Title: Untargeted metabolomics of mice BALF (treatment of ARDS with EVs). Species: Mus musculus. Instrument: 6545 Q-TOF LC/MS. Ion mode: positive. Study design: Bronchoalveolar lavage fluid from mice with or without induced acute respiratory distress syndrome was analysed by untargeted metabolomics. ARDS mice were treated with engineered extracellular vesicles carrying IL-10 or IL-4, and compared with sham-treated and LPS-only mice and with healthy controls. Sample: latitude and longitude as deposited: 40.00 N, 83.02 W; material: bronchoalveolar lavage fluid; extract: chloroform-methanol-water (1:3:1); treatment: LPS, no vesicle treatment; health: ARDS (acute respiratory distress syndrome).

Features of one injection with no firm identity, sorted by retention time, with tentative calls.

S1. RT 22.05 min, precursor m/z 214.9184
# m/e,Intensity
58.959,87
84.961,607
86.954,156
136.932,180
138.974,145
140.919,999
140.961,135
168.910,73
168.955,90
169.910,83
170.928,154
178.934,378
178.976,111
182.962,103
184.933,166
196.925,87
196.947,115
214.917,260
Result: Reads as inorganic or metal-containing ion. Confidence 0.80.

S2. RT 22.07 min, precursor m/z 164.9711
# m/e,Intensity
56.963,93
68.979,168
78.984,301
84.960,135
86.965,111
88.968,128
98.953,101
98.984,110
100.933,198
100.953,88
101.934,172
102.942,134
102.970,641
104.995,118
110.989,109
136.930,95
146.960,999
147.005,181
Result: Reads as inorganic or metal-containing ion. Confidence 0.80.

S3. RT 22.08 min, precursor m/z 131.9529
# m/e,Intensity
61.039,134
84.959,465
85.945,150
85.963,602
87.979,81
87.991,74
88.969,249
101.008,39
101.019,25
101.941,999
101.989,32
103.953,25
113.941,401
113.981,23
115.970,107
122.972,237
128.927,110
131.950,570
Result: Reads as inorganic or metal-containing ion. Confidence 0.80.

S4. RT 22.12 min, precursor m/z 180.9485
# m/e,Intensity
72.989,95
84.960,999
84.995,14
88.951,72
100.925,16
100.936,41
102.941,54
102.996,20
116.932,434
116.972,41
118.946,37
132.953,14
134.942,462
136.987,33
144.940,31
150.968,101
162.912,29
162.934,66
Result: Reads as inorganic or metal-containing ion. Confidence 0.80.

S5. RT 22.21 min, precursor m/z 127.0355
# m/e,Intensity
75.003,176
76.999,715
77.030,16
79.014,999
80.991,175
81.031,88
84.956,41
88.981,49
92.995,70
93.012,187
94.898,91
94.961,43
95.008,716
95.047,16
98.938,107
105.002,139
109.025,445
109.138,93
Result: Reads as magnesium adduct ion (MgC3H7N2O2+). Confidence 0.71.

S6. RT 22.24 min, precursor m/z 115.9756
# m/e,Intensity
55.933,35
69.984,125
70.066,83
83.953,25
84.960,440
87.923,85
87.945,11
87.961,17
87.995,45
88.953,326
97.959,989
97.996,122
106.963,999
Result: Reads as inorganic or metal-containing ion. Confidence 0.80.

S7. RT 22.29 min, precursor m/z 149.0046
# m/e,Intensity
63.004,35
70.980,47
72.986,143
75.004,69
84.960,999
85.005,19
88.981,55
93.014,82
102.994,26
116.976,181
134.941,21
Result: Reads as inorganic or metal-containing ion. Confidence 0.80.

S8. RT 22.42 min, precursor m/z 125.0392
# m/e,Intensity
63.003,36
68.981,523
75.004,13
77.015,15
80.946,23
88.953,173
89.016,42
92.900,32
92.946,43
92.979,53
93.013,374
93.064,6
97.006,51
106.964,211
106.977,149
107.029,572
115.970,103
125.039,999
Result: Reads as aluminium adduct ion (AlC2H10O4+). Confidence 0.79.

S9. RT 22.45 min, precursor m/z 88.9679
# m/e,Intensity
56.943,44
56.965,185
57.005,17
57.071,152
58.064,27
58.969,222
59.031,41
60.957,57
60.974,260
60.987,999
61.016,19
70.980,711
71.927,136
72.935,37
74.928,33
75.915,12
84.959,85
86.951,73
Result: Reads as inorganic or metal-containing ion. Confidence 0.80.

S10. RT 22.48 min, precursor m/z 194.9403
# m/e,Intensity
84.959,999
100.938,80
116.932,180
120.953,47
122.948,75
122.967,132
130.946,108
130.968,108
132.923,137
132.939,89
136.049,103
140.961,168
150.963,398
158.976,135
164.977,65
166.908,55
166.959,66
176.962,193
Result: Reads as inorganic or metal-containing ion. This scan alone may not settle the call. Confidence 0.78.

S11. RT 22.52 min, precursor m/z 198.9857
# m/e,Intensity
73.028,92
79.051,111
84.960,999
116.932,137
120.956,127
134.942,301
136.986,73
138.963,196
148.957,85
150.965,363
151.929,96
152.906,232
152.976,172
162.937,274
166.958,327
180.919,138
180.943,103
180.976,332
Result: Reads as inorganic or metal-containing ion. Confidence 0.80.

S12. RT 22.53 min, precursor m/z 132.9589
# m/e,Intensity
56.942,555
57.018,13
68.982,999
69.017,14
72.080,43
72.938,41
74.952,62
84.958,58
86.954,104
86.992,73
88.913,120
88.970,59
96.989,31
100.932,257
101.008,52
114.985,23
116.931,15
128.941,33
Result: Reads as inorganic or metal-containing ion. Confidence 0.80.

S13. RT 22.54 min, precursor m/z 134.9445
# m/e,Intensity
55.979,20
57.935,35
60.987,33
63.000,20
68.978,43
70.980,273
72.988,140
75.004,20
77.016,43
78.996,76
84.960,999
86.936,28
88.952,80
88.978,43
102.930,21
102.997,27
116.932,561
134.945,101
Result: Reads as inorganic or metal-containing ion. Confidence 0.80.

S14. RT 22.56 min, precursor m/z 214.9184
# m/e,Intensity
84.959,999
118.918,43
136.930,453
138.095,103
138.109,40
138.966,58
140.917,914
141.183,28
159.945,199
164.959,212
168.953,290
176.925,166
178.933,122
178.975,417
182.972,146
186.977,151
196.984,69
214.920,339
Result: Reads as inorganic or metal-containing ion. Confidence 0.80.

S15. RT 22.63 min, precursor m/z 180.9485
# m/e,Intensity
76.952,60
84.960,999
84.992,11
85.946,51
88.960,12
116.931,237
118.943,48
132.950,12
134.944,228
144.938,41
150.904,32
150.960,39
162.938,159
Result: Reads as inorganic or metal-containing ion. Confidence 0.80.

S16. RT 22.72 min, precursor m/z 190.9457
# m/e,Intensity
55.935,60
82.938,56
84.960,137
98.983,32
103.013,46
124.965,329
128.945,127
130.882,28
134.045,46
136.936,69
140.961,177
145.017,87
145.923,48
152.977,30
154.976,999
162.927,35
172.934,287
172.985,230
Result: Reads as inorganic or metal-containing ion. Confidence 0.80.

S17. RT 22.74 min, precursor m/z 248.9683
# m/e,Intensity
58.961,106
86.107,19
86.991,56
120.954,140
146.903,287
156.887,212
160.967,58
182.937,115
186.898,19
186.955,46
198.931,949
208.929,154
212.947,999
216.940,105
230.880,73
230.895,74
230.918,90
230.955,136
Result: Reads as inorganic or metal-containing ion. Confidence 0.80.

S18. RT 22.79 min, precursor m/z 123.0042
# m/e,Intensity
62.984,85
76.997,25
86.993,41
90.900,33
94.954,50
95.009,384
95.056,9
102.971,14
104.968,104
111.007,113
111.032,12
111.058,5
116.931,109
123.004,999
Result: Neutral losses: CO to 95.009, C2H4O2 to 62.984. No formula scored well. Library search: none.

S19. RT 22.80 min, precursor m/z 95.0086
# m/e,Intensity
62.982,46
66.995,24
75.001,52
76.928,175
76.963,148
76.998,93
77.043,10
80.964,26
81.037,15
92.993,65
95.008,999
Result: Neutral losses: H2O to 76.998, HF to 75.001, CH4O to 62.982. No formula scored well. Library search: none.

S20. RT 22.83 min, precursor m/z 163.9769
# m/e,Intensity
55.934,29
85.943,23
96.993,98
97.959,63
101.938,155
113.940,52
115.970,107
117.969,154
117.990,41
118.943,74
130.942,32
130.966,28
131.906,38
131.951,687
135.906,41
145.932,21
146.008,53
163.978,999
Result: Reads as inorganic or metal-containing ion. Confidence 0.80.

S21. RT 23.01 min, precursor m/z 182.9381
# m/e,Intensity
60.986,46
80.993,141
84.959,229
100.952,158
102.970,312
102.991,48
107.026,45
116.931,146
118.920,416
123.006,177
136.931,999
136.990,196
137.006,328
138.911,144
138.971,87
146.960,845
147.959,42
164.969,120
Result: Reads as inorganic or metal-containing ion. Confidence 0.80.

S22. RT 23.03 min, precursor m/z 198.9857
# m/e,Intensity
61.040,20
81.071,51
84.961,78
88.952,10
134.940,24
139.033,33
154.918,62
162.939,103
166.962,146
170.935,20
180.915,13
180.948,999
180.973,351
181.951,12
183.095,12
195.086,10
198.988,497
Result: Reads as inorganic or metal-containing ion. Confidence 0.80.

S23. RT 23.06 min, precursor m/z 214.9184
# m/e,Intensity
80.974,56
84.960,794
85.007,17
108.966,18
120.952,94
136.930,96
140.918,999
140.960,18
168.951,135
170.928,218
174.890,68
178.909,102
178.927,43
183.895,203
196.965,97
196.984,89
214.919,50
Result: Reads as inorganic or metal-containing ion. Confidence 0.80.

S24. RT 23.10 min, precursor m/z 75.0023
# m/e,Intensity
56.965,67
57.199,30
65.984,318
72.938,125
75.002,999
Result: Reads as inorganic or metal-containing ion. This scan alone may not settle the call. Confidence 0.77.

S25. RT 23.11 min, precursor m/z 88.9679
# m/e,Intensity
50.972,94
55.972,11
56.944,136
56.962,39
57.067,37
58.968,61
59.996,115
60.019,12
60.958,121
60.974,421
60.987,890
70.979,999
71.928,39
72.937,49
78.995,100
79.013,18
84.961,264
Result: Reads as inorganic or metal-containing ion. Confidence 0.80.
